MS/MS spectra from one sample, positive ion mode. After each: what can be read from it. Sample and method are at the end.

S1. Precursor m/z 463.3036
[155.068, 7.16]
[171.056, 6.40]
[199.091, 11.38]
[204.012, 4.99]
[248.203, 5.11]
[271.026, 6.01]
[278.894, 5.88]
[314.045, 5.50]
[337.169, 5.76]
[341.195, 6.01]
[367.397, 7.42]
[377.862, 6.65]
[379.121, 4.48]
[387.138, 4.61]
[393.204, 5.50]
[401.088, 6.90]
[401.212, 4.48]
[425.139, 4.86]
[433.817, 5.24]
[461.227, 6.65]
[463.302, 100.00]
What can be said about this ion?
Ion formula probably C25H44NaO6+. Another ion of the same compound would help confirm this. tR 6.4 min.

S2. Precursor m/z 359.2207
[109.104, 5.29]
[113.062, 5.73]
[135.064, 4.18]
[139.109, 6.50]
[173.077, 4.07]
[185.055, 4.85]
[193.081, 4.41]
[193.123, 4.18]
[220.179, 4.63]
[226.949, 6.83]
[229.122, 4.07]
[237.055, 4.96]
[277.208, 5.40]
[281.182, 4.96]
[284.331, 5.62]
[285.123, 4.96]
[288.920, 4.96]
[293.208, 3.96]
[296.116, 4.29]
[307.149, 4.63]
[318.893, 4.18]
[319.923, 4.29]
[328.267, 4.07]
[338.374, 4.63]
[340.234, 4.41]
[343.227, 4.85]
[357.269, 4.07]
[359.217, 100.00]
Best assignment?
Ion formula probably C20H32NaO4+. Another ion of the same compound would help confirm this. tR 6.9 min.

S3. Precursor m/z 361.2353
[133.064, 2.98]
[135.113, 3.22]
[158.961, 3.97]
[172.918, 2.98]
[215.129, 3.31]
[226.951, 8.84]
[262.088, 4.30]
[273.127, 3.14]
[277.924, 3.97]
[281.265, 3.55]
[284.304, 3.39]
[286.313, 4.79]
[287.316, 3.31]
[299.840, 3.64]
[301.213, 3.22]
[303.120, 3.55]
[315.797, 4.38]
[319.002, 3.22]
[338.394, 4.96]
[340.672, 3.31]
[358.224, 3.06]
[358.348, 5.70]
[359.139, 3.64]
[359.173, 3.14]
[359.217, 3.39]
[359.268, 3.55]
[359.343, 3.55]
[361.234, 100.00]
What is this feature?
Ion formula probably C20H34NaO4+. This scan alone may not settle the call. tR 7.2 min.

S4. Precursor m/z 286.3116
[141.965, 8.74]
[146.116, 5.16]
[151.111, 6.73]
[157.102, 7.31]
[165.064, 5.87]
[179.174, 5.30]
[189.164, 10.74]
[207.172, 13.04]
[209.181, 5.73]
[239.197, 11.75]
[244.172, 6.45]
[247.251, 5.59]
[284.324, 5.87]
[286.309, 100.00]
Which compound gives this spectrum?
Ion formula probably C18H40NO+. This scan alone may not settle the call. tR 7.3 min.

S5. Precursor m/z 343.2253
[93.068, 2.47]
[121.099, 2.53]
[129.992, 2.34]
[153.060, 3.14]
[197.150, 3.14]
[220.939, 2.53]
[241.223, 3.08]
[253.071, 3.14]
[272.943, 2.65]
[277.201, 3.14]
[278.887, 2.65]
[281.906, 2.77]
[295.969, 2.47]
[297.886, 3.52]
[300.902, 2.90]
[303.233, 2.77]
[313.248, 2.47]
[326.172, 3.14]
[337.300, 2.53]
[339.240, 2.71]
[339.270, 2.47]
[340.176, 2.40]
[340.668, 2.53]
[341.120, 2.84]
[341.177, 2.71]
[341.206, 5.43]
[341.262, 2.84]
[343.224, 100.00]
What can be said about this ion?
Ion formula probably C22H31O3+. This scan alone may not settle the call. tR 7.4 min.

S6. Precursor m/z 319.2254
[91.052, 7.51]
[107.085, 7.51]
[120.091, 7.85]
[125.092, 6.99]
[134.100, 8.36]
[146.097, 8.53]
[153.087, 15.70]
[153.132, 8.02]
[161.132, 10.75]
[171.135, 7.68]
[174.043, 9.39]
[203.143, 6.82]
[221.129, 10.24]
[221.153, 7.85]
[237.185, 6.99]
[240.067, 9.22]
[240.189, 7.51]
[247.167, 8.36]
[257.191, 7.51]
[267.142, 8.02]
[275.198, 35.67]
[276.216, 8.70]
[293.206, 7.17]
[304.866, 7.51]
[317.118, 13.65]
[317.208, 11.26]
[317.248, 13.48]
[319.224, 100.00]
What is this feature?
Ion formula probably C20H31O3+. This scan alone may not settle the call. tR 7.5 min.

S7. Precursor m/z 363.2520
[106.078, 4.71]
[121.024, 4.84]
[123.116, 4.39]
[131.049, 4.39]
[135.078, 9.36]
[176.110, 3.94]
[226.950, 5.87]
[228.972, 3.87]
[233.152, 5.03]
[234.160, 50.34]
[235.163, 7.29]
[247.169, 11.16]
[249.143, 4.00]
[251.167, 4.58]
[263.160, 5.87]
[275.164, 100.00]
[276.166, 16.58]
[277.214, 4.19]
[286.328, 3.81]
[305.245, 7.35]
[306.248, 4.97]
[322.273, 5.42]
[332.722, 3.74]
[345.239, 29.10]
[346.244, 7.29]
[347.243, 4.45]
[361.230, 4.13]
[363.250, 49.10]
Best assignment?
Likely formula C20H36O4 ([M+Na]+, ion C20H36NaO4+). This scan alone may not settle the call. Estimated probability 0.88. tR 7.8 min.
Peak assignments: m/z 363.250 precursor; m/z 345.239 C20H34NaO3+; m/z 275.164 C15H24NaO3+; m/z 263.160 C14H24NaO3+; m/z 251.167 C15H23O3+; m/z 247.169 C14H24NaO2+; m/z 233.152 C13H22NaO2+; m/z 135.078 C7H12NaO+; m/z 131.049 C9H7O+; m/z 121.024 C5H6NaO2+

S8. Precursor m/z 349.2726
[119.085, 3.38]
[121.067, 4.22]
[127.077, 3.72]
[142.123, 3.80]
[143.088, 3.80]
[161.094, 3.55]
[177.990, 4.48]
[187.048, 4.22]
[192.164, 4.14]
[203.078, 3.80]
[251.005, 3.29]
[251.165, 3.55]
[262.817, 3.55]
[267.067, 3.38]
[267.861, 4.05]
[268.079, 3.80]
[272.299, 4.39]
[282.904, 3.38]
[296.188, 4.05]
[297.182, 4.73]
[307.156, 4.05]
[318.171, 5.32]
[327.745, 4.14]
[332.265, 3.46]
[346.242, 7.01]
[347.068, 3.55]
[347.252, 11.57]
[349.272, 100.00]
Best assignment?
Ion formula probably C22H37O3+. This scan alone may not settle the call. tR 8.2 min.

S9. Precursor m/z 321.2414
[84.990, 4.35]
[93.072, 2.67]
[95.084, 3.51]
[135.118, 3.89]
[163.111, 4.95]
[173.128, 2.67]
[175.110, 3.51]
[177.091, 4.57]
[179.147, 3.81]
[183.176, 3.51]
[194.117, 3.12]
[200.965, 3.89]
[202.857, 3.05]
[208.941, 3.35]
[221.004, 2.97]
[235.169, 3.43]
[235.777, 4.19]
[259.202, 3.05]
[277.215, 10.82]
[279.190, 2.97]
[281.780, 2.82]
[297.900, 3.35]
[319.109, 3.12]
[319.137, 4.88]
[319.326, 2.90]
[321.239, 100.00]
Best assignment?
Ion formula probably C20H33O3+. This scan alone may not settle the call. tR 8.4 min.

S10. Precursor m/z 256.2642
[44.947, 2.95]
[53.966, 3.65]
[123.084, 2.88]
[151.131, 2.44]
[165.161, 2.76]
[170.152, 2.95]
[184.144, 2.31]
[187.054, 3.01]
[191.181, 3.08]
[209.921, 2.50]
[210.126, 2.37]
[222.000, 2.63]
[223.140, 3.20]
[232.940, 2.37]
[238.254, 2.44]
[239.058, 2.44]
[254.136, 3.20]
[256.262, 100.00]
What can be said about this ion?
Ion formula C16H34NO+; adduct and structure open. This scan alone may not settle the call. tR 9.1 min.

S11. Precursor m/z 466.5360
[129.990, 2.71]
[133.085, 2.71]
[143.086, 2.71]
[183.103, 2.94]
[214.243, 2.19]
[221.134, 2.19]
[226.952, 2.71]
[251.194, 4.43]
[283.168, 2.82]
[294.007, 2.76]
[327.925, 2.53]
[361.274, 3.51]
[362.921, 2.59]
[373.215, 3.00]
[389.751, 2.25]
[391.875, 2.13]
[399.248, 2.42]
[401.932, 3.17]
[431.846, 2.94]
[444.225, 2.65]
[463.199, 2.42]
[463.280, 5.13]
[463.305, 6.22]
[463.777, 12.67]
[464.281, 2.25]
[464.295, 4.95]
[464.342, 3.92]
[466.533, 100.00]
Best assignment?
Ion formula probably C32H68N+. This scan alone may not settle the call. tR 9.6 min.

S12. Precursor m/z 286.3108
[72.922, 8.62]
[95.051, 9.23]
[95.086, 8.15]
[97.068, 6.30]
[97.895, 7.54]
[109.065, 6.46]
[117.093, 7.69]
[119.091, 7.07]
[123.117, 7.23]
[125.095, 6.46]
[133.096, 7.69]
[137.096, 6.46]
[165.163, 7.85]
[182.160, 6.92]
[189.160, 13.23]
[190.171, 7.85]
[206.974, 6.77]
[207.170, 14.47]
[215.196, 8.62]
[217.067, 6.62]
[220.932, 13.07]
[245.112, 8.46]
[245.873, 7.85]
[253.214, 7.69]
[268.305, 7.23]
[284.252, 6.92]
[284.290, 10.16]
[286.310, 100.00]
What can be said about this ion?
Ion formula probably C18H40NO+. This scan alone may not settle the call. tR 9.8 min.

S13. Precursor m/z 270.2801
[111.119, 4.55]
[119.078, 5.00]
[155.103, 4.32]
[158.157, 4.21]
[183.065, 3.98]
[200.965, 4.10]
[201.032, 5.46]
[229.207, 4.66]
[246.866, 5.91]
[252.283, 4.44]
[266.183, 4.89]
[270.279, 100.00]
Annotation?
Ion formula probably C17H36NO+. This scan alone may not settle the call. tR 9.8 min.

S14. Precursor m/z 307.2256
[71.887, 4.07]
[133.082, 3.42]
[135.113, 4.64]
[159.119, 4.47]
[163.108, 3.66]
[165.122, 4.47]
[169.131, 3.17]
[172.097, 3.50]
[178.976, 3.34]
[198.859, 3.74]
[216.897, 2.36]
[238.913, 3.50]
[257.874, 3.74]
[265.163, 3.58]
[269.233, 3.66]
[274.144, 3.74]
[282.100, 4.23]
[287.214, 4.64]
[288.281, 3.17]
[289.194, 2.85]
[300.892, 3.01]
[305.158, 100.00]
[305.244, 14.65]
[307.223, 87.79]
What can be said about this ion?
Ion formula probably C19H31O3+. This scan alone may not settle the call. tR 10.0 min.

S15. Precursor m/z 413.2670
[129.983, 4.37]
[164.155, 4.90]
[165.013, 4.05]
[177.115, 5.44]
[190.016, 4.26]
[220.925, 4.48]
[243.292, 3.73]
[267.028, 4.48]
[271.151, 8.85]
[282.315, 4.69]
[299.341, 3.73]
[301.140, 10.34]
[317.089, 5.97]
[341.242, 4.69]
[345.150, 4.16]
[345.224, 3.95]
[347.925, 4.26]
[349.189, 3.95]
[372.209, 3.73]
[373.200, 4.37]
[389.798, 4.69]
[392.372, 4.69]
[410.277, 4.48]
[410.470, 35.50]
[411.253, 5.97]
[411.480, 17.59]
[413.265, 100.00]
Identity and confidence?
Ion formula probably C24H38NaO4+. This scan alone may not settle the call. tR 10.0 min.

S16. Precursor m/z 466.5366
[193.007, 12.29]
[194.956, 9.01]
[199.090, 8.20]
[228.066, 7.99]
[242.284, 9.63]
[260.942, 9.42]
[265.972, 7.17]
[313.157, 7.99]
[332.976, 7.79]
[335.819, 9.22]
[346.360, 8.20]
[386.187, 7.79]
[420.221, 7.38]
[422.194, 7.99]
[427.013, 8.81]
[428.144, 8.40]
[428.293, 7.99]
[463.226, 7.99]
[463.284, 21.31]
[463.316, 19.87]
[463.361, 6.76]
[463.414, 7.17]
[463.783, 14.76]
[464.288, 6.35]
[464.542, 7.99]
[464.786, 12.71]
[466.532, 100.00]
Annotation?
Ion formula probably C32H68N+. This scan alone may not settle the call. tR 10.1 min.

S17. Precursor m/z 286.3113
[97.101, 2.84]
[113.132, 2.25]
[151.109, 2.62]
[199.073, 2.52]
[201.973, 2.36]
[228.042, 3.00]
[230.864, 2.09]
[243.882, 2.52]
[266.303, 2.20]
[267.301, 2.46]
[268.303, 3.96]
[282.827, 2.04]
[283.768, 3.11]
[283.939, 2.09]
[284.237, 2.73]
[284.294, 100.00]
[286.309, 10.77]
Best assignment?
Ion formula probably C18H40NO+. This scan alone may not settle the call. tR 10.1 min.

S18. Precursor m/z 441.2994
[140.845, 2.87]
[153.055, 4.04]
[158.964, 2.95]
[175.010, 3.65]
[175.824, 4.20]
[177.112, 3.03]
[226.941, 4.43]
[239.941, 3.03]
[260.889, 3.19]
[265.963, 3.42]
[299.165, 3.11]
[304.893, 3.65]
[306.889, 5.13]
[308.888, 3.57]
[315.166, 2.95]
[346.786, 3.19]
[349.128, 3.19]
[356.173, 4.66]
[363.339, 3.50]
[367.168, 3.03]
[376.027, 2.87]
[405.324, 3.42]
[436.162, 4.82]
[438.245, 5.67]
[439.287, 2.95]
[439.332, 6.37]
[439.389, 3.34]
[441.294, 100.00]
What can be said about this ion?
Ion formula probably C26H42NaO4+. This scan alone may not settle the call. tR 10.4 min.

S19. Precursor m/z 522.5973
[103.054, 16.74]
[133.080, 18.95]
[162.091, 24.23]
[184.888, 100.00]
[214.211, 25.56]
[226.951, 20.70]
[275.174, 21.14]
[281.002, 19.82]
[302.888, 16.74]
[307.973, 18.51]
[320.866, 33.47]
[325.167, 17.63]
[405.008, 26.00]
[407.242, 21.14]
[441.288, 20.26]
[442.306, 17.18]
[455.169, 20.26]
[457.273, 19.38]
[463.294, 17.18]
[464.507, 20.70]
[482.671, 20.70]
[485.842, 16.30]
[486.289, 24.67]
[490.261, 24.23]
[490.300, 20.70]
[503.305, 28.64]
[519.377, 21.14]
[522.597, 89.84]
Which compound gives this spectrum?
Ion formula probably C36H76N+. Some main peaks are unassigned, so the spectrum may be mixed. tR 10.6 min.

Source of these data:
Organism: Cyanobacteria
MS platform: maXis
Preparation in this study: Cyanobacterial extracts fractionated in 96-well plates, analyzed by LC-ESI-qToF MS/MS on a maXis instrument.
This injection: method: LC-ESI-qToF MS/MS, maXis
Dataset: Cyanobacteria
